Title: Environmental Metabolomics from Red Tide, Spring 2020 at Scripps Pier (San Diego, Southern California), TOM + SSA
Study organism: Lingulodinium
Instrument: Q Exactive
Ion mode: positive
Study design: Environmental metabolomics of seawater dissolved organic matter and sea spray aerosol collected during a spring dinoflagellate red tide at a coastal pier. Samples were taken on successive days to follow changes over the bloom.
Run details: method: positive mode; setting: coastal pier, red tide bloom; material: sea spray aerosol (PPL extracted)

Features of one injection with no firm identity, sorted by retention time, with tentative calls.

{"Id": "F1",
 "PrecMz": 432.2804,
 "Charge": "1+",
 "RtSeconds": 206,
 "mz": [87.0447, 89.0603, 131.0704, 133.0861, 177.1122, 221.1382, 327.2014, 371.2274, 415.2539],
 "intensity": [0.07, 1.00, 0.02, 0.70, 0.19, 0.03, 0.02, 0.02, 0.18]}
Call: Fragments: 177.1122 C8H17O4+, 133.0861 C6H13O3+, 89.0603 C4H9O2+. Likely Nonaethylene glycol, OCCOCCOCCOCCOCCOCCOCCOCCOCCO (C18H38O10, [M+NH4]+). Likely class: Organooxygen compounds. (p = 0.88).
Ranked candidates for C18H38O10 [M+NH4]+: Nonaethylene glycol, OCCOCCOCCOCCOCCOCCOCCOCCOCCO: 0.88; not listed: 0.12

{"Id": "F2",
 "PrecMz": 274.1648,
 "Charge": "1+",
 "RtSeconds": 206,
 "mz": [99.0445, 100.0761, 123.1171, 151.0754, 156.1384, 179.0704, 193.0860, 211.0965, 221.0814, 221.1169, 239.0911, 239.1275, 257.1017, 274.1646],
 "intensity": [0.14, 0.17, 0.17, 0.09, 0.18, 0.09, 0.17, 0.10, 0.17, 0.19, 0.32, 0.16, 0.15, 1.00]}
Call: Peaks explained: 221.1169 C13H17O3+, 156.1384 C9H18NO+, 123.1171 C9H15+. Tentative composition C13H24NO5+. (p = 0.65)

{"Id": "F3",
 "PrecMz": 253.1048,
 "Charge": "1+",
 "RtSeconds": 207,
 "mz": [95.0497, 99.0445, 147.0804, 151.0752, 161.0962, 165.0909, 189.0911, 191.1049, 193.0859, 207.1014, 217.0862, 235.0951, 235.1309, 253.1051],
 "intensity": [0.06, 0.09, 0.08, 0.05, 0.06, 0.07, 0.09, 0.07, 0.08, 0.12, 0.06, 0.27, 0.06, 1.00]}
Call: Tentative composition C11H18NaO5+. This scan alone may not settle the call. (p = 0.82)

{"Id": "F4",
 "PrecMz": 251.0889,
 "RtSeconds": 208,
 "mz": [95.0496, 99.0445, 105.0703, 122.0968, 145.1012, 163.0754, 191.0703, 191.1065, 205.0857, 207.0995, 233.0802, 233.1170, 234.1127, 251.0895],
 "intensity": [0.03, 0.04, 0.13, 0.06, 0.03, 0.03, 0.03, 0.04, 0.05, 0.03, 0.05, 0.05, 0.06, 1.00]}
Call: Main product ions: 207.0995 C10H16NaO3+, 191.0703 C11H11O3+, 163.0754 C10H11O2+, 105.0703 C8H9+, 99.0445 C5H7O2+, 95.0496 C6H7O+. Tentative composition C11H16NaO5+. (p = 0.63)

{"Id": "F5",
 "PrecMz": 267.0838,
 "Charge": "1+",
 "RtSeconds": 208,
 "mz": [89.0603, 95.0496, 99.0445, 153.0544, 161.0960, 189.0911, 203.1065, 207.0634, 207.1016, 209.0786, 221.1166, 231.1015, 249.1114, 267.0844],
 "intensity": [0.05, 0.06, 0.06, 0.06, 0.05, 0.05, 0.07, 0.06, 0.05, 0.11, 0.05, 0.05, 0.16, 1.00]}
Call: Peaks explained: 209.0786 C9H14NaO4+, 207.0634 C9H12NaO4+, 153.0544 C8H9O3+, 99.0445 C5H7O2+, 95.0496 C6H7O+, 89.0603 C4H9O2+. C11H16NaO6+; most likely C11H16O6 as [M+Na]+. No structure assigned. (p = 0.90)

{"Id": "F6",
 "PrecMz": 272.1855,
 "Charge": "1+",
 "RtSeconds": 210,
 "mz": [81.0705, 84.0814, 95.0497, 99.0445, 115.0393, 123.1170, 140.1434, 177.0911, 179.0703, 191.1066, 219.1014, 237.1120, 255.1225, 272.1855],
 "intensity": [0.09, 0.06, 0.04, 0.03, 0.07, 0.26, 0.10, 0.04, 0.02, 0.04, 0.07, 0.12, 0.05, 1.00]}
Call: C14H26NO4+; most likely C14H25NO4 as [M+H]+. No structure assigned. This scan alone may not settle the call. (p = 0.79).
Ranked candidates for C14H25NO4 [M+H]+: CC1(C)CC(OC(=O)CCCC(=O)O)CC(C)(C)N1: 0.07; COC(=O)CCC(=O)OC1CC(C)(C)NC(C)(C)C1: 0.05; not listed: 0.88

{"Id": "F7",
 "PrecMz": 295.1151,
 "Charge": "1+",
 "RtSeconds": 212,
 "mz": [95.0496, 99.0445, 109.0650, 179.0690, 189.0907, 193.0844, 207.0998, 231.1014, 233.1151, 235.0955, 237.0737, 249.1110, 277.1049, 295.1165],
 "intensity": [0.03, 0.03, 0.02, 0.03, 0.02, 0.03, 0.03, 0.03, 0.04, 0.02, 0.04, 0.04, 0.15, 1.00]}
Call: Fragment formulas: 277.1049 C13H18NaO5+, 249.1110 C12H18NaO4+, 233.1151 C12H18NaO3+. C13H20NaO6+; most likely C13H20O6 as [M+Na]+. No structure assigned. (p = 0.79)

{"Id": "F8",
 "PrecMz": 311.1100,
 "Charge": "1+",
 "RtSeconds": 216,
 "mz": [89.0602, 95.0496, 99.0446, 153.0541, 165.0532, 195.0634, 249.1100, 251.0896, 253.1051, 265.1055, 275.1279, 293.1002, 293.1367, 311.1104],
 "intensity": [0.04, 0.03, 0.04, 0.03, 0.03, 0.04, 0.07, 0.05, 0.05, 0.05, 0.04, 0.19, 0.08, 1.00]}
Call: Main product ions: 293.1002 C13H18NaO6+, 253.1051 C11H18NaO5+, 251.0896 C11H16NaO5+, 249.1100 C12H18NaO4+. Tentative composition C13H20NaO7+. (p = 0.61)

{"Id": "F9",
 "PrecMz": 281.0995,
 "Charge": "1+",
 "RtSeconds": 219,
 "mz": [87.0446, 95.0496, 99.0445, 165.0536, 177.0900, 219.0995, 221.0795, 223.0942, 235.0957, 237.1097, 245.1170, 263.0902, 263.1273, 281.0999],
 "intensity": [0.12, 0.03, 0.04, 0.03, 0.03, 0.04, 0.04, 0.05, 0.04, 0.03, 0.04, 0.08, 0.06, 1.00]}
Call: Assigned ions: 263.0902 C12H16NaO5+, 223.0942 C10H16NaO4+, 221.0795 C10H14NaO4+, 219.0995 C11H16NaO3+, 99.0445 C5H7O2+, 87.0446 C4H7O2+. C12H18NaO6+; most likely C12H18O6 as [M+Na]+. No structure assigned. (p = 0.81)

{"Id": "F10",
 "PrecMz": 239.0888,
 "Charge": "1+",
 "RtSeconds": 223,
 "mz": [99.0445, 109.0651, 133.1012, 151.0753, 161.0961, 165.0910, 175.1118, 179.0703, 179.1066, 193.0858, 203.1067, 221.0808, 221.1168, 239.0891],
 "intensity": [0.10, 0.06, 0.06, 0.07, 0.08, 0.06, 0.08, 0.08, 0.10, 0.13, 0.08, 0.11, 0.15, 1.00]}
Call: Assigned ions: 179.0703 C10H11O3+, 151.0753 C9H11O2+, 99.0445 C5H7O2+. Tentative composition C10H16NaO5+. (p = 0.61)

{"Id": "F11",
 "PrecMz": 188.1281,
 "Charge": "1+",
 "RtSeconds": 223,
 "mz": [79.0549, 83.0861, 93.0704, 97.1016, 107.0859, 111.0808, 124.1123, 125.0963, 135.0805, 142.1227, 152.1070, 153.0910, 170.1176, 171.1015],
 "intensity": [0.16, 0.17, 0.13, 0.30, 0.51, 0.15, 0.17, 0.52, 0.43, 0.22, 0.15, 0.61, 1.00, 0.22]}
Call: Main product ions: 171.1015 C9H15O3+, 170.1176 C9H16NO2+, 153.0910 C9H13O2+, 125.0963 C8H13O+, 107.0859 C8H11+, 97.1016 C7H13+. Tentatively 9-amino-9-oxononanoic acid, NC(=O)CCCCCCCC(=O)O (C9H17NO3, [M+H]+). Likely class: Fatty Acyls. (p = 0.53).
Ranked candidates for C9H17NO3 [M+H]+: 9-amino-9-oxononanoic acid, NC(=O)CCCCCCCC(=O)O: 0.53; 8-amino-7-oxononanoic acid, CC(N)C(=O)CCCCCC(=O)O: 0.07; 8-amino-2-methyl-8-oxooctanoic acid, CC(CCCCCC(N)=O)C(=O)O: 0.05; not listed: 0.35

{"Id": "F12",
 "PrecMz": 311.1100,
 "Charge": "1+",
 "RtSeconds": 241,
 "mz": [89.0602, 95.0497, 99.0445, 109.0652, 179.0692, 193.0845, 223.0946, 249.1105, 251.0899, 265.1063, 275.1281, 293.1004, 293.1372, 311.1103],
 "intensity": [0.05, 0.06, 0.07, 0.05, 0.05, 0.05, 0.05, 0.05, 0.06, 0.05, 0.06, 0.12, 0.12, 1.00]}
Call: The ion is C13H20NaO7+. Another ion of the same compound would help confirm this. (p = 0.94)

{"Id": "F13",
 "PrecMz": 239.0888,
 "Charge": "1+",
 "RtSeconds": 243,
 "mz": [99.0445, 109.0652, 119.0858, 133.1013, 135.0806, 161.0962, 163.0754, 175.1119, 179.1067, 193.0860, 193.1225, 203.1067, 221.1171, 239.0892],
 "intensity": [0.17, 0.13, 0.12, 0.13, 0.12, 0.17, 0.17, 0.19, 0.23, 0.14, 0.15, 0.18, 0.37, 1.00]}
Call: The ion is C10H16NaO5+. Another ion of the same compound would help confirm this. (p = 0.98)

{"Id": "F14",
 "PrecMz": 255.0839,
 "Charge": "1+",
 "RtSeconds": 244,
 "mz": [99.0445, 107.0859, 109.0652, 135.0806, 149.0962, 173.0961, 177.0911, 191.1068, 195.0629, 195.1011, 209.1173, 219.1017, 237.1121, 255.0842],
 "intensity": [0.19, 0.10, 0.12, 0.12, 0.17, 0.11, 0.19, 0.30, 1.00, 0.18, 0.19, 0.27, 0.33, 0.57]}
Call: The ion is C10H16NaO6+.

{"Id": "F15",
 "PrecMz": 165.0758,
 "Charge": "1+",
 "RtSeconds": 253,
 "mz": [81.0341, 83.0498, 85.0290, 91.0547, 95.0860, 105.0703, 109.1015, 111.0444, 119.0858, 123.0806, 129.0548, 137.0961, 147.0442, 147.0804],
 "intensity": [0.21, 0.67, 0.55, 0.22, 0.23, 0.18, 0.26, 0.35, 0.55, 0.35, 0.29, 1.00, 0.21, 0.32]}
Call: Peaks explained: 111.0444 C6H7O2+, 85.0290 C4H5O2+, 83.0498 C5H7O+. C6H13O5+; most likely C6H12O5 as [M+H]+. No structure assigned. Much of the strong signal is not assigned to this ion.

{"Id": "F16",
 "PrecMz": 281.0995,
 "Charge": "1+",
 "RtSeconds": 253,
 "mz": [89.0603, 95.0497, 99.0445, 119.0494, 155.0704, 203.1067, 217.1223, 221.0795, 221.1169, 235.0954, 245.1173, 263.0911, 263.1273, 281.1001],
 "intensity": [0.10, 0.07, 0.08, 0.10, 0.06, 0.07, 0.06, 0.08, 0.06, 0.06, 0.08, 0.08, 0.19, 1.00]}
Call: Peaks explained: 119.0494 C8H7O+, 99.0445 C5H7O2+, 89.0603 C4H9O2+. Tentative composition C12H18NaO6+. (p = 0.61)

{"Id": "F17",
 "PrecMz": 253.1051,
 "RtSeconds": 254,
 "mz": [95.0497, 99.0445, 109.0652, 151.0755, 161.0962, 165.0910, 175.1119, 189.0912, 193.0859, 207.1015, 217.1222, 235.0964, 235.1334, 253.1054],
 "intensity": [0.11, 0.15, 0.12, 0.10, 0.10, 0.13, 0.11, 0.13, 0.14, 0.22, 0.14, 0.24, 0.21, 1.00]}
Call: The ion is C11H18NaO5+. Another ion of the same compound would help confirm this. (p = 0.95)

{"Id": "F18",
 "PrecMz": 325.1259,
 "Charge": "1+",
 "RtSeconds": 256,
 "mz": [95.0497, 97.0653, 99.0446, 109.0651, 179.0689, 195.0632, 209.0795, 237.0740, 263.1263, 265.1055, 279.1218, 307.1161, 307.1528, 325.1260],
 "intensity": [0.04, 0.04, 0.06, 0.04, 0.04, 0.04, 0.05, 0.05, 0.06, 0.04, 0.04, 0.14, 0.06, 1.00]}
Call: Tentative composition C14H22NaO7+. This scan alone may not settle the call. (p = 0.80)

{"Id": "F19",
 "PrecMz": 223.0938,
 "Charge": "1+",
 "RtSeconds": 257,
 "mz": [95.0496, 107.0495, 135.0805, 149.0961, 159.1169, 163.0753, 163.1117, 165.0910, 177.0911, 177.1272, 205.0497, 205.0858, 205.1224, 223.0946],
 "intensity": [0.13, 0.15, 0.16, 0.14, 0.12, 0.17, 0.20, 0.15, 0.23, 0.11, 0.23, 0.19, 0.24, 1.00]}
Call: Peaks explained: 165.0910 C10H13O2+, 163.0753 C10H11O2+, 107.0495 C7H7O+. Tentative composition C10H16NaO4+. (p = 0.68)

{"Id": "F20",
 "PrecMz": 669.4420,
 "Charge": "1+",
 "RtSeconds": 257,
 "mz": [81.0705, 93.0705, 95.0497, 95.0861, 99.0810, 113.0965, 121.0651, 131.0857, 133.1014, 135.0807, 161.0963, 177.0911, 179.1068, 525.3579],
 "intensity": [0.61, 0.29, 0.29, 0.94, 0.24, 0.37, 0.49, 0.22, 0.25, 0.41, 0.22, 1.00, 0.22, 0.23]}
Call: Candidate ion formulas, none certain: C33H65O13+, score 0.72. The first would be C33H64O13 as [M+H]+. Assuming C33H65O13+: fragments: 177.0911 C11H13O2+, 121.0651 C8H9O+, 113.0965 C7H13O+, 95.0861 C7H11+, 95.0497 C6H7O+, 81.0705 C6H9+.

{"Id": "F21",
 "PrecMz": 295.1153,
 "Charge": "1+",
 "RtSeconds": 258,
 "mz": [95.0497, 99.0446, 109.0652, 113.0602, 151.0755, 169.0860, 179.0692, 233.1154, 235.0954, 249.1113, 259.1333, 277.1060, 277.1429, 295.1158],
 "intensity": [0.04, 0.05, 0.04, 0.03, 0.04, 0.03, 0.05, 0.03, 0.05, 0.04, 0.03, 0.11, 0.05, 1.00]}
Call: Fragments: 277.1060 C13H18NaO5+, 99.0446 C5H7O2+. C13H20NaO6+; most likely C13H20O6 as [M+Na]+. No structure assigned. (p = 0.82)

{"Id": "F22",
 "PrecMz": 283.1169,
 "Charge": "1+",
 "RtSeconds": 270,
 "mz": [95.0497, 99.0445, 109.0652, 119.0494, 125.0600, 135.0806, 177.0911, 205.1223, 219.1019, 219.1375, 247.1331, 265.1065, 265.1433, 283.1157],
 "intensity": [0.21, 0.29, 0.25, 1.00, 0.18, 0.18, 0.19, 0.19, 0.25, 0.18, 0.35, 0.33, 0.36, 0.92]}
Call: Precursor loses H2O to 265.1065, CH2O2 + H2O to 219.1019. Low-mass fragments fit 125.0600 C7H9O2+, 109.0652 C7H9O+, 99.0445 C5H7O2+, 95.0497 C6H7O+.

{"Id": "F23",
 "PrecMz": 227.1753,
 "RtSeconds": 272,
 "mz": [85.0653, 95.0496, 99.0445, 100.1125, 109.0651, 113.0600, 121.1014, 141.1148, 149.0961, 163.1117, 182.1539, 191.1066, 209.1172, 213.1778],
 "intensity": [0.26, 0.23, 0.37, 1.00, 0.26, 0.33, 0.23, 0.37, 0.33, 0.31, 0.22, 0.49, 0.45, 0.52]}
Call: Fragment formulas: 100.1125 C6H14N+, 99.0445 C5H7O2+. Tentative composition C12H23N2O2+. (p = 0.77)

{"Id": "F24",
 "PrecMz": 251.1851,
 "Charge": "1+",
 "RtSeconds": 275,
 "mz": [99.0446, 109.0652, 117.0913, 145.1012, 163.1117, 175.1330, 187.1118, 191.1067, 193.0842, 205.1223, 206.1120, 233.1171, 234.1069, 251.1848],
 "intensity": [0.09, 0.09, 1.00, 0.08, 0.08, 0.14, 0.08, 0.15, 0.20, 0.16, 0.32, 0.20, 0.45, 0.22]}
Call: Assigned ions: 175.1330 C9H19O3+, 163.1117 C11H15O+, 117.0913 C6H13O2+, 109.0652 C7H9O+, 99.0446 C5H7O2+. C12H27O5+; most likely C12H26O5 as [M+H]+. No structure assigned.

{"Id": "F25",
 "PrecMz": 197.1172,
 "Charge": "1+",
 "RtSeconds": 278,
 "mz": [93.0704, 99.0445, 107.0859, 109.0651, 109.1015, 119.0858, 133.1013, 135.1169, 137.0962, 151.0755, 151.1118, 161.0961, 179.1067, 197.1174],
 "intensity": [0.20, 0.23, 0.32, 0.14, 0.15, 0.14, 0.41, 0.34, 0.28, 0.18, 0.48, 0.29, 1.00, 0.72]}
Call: Peaks explained: 179.1067 C11H15O2+, 161.0961 C11H13O+, 151.1118 C10H15O+, 135.1169 C10H15+, 133.1013 C10H13+, 107.0859 C8H11+. Likely Loliolide, CC1(C)CC(O)CC2(C)OC(=O)C=C12 or a close isomer (C11H16O3, [M+H]+). (p = 0.78).
Ranked candidates for C11H16O3 [M+H]+: Loliolide, CC1(C)CC(O)CC2(C)OC(=O)C=C12: 0.41; not listed: 0.59

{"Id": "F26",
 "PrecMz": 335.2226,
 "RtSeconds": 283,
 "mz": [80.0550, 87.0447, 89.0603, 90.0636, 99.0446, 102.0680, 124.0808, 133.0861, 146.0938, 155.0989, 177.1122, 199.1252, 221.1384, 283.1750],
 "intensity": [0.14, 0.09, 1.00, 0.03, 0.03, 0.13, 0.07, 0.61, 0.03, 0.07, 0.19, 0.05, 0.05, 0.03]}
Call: C20H31O4+; most likely C20H30O4 as [M+H]+. No structure assigned. (p = 0.78).
Ranked candidates for C20H30O4 [M+H]+: Prostaglandin J2, CCCCCC(O)C=CC1C(=O)C=CC1CC=CCCCC(=O)O: 0.28; not listed: 0.72

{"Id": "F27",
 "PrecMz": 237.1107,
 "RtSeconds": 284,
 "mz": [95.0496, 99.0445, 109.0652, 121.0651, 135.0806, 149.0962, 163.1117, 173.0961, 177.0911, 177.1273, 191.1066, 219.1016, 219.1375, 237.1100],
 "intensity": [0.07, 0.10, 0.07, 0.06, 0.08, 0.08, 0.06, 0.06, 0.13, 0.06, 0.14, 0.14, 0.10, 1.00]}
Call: Tentative composition C11H18NaO4+. Another ion of the same compound would help confirm this. (p = 0.52)

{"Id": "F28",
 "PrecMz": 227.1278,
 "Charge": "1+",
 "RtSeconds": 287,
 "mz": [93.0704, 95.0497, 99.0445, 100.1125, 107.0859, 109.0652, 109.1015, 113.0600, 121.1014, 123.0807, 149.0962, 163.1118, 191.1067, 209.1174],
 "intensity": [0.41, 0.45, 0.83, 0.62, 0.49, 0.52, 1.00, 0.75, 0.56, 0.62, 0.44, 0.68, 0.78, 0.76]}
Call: Assigned ions: 191.1067 C12H15O2+, 109.1015 C8H13+, 99.0445 C5H7O2+. C12H19O4+; most likely C12H18O4 as [M+H]+. No structure assigned. (p = 0.90)

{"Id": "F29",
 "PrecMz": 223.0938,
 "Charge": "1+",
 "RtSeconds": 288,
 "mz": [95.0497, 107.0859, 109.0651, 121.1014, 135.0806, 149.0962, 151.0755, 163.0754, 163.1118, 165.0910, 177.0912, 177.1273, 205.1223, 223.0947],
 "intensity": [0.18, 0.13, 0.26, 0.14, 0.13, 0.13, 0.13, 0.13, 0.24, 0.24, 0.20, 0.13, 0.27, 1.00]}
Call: Peaks explained: 165.0910 C10H13O2+, 109.0651 C7H9O+. C10H16NaO4+; most likely C10H16O4 as [M+Na]+. No structure assigned. (p = 0.82)
